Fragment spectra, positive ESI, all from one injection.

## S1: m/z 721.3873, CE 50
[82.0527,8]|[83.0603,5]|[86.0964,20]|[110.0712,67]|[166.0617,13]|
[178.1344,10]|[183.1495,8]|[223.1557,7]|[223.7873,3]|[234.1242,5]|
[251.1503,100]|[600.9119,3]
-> Tentative composition C36H54N6NaO8+. Another ion of the same compound would help confirm this. RT 2.9 min.
Assigned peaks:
  83.0603 = C4H7N2+
  86.0964 = C5H12N+
  110.0712 = C5H8N3+
  178.1344 = C10H16N3+
  183.1495 = C10H19N2O+
  223.1557 = C11H19N4O+
  251.1503 = C12H19N4O2+

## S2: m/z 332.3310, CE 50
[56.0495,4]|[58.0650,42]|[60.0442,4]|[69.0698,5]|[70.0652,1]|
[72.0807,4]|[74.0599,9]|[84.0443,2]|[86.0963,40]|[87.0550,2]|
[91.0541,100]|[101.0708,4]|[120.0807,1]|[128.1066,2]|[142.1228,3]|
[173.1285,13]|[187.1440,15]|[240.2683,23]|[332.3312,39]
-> [M]+ of C23H42N; probably Benzyl-dimethyl-tetradecylammonium, CCCCCCCCCCCCCC[N+](C)(C)Cc1ccccc1 or a near isomer. Likely class: Benzene and substituted derivatives. The spectrum may be mixed. RT 2.9 min.
Candidates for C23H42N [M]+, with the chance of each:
  Benzyl-dimethyl-tetradecylammonium, CCCCCCCCCCCCCC[N+](C)(C)Cc1ccccc1 0.90
  none of these 0.10
Assigned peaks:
  58.0650 = C3H8N+
  69.0698 = C5H9+
  86.0963 = C5H12N+
  91.0541 = C7H7+
  240.2683 = C16H34N+ (C7H8 lost)
  332.3312 = precursor

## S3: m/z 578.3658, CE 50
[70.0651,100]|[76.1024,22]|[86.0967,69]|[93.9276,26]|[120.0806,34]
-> Low-mass fragments fit 120.0806 C8H10N+, 86.0967 C5H12N+, 70.0651 C4H8N+. Possible markers: 120.0806 (phenylalanine immonium), 86.0967 (leucine or isoleucine immonium), 70.0651 (proline immonium). Formula candidates: C30H53NNaO8+ (score 0.47, explains 71%). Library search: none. RT 2.9 min.

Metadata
Instrument: Thermo Orbitrap Exploris 240
Run type: pooled QC
Sample metadata: material: Bacterial cells
Project: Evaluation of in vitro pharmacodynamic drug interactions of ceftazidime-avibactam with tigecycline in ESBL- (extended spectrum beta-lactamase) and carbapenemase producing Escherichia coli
